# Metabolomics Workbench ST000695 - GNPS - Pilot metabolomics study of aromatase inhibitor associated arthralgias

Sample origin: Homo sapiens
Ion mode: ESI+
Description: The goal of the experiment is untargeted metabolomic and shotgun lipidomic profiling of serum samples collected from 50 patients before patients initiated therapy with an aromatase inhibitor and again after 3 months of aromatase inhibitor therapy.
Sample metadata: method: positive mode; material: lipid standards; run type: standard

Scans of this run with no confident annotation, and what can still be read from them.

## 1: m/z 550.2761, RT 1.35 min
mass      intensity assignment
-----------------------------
119.049   54        C8H7O+
119.085   346       C9H11+
129.055   52        C6H9O3+
265.106   81        C14H17O5+
399.176   133       C23H27O6+
413.168   56
533.253   999       C32H37O7+ loss of NH3
550.278   418       precursor
Interpretation: Ion formula probably C32H40NO7+.

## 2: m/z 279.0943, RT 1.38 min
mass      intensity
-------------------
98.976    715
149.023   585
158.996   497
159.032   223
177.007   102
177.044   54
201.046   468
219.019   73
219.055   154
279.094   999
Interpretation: Ion formula C18H16OP+; adduct and structure open. Some main peaks are unassigned, so the spectrum may be mixed.

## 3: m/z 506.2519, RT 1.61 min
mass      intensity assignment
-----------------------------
105.070   230       C8H9+
119.050   46        C8H7O+
249.112   155       C14H17O4+
369.170   155       C22H25O5+
383.151   51        C22H23O6+
489.228   999       C30H33O6+ loss of NH3
506.255   170       precursor
Interpretation: Ion formula probably C30H36NO6+.

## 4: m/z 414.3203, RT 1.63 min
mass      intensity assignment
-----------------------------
121.065   162       C8H9O+
165.091   141       C10H13O2+
209.117   65        C12H17O3+
232.981   56
233.982   76
247.206   56
271.153   775       C14H23O5+
291.233   83
397.296   999       C23H41O5+ loss of NH3
414.322   717       precursor
Interpretation: Tentatively CCCCCCC(C)(C)c1ccc(OCCOCCOCCOCCO)cc1 or a related isomer (C23H40O5, [M+NH4]+).
Ranked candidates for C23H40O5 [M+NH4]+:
- CCCCCCC(C)(C)c1ccc(OCCOCCOCCOCCO)cc1: 0.43
- nonoxynol 4, CCCCCCCCCc1ccc(OCCOCCOCCOCCO)cc1: 0.14
- CCCCCC(C)(CC)c1ccc(OCCOCCOCCOCCO)cc1: 0.03
- other: 0.40

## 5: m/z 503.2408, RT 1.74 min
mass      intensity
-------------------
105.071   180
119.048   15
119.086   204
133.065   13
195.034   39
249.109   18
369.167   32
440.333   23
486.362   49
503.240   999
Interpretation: Fragments with one fitting formula: 119.086 C9H11+, 105.071 C8H9+.

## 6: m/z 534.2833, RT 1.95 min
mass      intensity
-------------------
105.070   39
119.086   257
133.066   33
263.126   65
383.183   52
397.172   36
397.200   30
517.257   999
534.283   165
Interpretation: Candidate ion formulas, none certain: C30H39F3NO4+ (100% of fragment height); C25H45NO9P+ (100% of fragment height). Precursor loses NH3 to 517.257. Fragments with one fitting formula: 119.086 C9H11+.

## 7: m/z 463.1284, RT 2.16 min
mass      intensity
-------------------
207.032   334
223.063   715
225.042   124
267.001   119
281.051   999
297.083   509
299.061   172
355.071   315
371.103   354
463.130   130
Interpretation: No annotation.

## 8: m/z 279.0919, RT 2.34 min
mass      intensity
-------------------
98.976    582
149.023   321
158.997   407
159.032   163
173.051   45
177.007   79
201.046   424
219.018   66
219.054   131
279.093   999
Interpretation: Ion formula C18H16OP+; adduct and structure open. Some main peaks are unassigned, so the spectrum may be mixed.

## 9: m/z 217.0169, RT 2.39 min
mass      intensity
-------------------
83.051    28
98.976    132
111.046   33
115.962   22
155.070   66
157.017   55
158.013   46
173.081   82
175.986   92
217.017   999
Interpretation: Fragments with one fitting formula: 111.046 C6H7O2+.

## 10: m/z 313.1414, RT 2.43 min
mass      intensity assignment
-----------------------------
59.063    44
91.055    879       C7H7+
118.086   147
119.090   77
149.023   999       C8H5O3+
205.086   368       C12H13O3+
239.075   82
296.199   128
296.220   82
313.142   340       precursor
Interpretation: Likely Benzyl butyl phthalate, CCCCOC(=O)c1ccccc1C(=O)OCc1ccccc1 or a close isomer (C19H20O4, [M+H]+). This scan alone may not settle the call.
Ranked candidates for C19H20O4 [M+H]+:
- Benzyl butyl phthalate, CCCCOC(=O)c1ccccc1C(=O)OCc1ccccc1: 0.84
- other: 0.16

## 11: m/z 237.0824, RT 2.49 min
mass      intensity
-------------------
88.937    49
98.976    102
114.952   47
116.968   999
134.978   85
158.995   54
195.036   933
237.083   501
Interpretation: Likely calcium adduct ion: CaC8H21O3S+.

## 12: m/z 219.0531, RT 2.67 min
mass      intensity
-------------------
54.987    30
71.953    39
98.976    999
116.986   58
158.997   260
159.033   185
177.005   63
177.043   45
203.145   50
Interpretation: Reads as metal adduct ion.

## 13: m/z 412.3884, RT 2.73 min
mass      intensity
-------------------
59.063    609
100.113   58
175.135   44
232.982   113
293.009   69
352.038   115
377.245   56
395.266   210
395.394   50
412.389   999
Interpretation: Fragments with one fitting formula: 100.113 C6H14N+.

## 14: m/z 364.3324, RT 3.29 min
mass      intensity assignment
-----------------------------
100.123   48
137.133   47
253.251   72
254.257   72
255.260   216
273.274   75
327.289   95
329.296   999
346.308   53
347.307   822       C20H44O2P+ loss of NH3
Interpretation: Ion formula probably C20H47NO2P+. This ion alone may not settle the call.

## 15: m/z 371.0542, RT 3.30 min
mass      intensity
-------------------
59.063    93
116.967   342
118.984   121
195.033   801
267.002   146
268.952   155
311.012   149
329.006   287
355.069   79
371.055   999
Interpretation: Reads as metal adduct ion. This scan alone may not settle the call.

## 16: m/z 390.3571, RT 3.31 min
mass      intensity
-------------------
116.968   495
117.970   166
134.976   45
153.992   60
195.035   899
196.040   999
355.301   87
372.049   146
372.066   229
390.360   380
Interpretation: Ion formula C22H48NO4+; adduct and structure open. This scan alone may not settle the call. Some main peaks are unassigned, so the spectrum may be mixed.

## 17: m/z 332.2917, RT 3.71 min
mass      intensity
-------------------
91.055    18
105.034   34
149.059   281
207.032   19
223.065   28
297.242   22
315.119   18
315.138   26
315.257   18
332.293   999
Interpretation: Ion formula probably C20H39NNaO+. This ion alone may not settle the call.

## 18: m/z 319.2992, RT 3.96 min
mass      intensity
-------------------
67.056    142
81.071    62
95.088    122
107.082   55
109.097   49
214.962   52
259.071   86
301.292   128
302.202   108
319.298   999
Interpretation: Ion formula probably C22H39O+.

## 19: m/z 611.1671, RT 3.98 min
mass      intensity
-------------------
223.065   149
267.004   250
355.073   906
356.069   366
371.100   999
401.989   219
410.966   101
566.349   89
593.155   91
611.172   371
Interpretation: Reads as siloxane background ion.

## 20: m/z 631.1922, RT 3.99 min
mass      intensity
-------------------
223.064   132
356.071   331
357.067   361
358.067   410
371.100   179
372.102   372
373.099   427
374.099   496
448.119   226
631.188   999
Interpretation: Not annotated.

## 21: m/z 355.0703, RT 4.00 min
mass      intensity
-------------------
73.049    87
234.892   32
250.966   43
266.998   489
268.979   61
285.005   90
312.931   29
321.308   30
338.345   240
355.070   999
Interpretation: Reads as siloxane background ion.

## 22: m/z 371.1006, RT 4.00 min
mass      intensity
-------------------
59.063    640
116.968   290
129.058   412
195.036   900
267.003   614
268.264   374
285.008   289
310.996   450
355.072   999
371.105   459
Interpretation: Reads as siloxane background ion.

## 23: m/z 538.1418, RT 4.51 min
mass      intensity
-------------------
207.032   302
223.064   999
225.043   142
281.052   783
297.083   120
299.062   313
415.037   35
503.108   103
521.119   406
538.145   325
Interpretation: Precursor loses NH3 to 521.119, H2O + NH3 to 503.108.

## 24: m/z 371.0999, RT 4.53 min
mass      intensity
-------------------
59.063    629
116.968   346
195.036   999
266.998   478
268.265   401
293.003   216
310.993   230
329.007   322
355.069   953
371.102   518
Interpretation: Reads as siloxane background ion.

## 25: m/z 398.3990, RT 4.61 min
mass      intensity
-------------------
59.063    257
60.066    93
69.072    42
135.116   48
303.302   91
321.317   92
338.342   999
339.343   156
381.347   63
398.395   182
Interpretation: Candidate ion formulas, none certain: C25H52NO2+ (52% of fragment height). If right, neutral C25H51NO2, [M+H]+. If C25H52NO2+: main product ions: 338.342 C22H44NO+, 321.317 C22H41O+, 303.302 C22H39+, 135.116 C10H15+.

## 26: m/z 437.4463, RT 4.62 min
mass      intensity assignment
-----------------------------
83.087    120
100.113   999       C6H14N+
274.972   32
377.295   293
395.294   98
420.323   43
437.445   377       precursor
Interpretation: C28H57N2O+; most likely C28H56N2O as [M+H]+. No structure assigned. This scan alone may not settle the call.

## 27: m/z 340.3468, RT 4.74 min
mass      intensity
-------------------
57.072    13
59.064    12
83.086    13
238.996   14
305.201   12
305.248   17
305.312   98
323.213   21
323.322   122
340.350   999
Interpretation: Precursor loses NH3 to 323.322, H2O + NH3 to 305.312. Fragments with one fitting formula: 83.086 C6H11+.

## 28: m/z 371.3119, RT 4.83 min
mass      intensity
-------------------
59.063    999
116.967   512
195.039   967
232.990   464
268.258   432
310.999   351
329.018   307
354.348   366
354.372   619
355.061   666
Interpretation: Ion formula probably C22H43O4+. The call may need more than this one scan.

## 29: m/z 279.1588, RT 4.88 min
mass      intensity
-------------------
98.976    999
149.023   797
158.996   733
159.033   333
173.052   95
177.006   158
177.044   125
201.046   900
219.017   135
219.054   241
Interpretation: Likely calcium adduct ion: CaC10H27N2O4+.

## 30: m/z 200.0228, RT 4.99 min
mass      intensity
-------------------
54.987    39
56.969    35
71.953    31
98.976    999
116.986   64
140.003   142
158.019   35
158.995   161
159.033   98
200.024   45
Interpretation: Likely calcium adduct ion: CaC6H10NO4+.

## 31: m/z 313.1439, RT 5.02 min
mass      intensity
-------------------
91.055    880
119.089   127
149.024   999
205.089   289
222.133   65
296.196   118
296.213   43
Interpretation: Candidate ion formulas, none certain: C16H25O4S+ (62% of fragment height).

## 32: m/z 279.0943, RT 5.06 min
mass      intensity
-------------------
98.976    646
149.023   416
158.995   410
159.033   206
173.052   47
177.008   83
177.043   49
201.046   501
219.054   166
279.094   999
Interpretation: Ion formula C18H16OP+; adduct and structure open. Some main peaks are unassigned, so the spectrum may be mixed.

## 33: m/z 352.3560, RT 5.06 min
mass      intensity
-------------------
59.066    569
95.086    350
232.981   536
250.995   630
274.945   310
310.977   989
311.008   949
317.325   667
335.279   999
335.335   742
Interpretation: Fragments with one fitting formula: 95.086 C7H11+.

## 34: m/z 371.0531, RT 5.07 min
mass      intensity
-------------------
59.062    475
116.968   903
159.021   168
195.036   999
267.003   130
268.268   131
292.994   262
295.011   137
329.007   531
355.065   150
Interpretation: Reads as metal adduct ion. This scan alone may not settle the call.
